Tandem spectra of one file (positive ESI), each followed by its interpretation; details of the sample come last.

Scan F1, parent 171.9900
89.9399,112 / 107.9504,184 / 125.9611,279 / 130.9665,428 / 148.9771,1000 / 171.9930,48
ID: Likely inorganic or metal-containing ion. Retention 13.3 min.

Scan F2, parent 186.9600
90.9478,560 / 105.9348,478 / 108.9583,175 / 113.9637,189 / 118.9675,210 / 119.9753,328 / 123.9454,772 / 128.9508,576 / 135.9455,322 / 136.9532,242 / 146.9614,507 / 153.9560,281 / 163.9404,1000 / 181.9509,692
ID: Likely inorganic or metal-containing ion. Retention 13.3 min.

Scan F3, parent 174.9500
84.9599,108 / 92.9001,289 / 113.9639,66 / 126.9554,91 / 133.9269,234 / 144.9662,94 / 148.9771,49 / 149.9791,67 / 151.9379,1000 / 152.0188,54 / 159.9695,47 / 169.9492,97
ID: Likely inorganic or metal-containing ion. Retention 13.3 min.

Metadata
Species: Pseudo-nitzschia multiseries
Acquired on: Q-Exactive
Extract: filtered (DOM)
Material: culture dissolved organic matter
Title: Pseudonitzschia Metabolomes
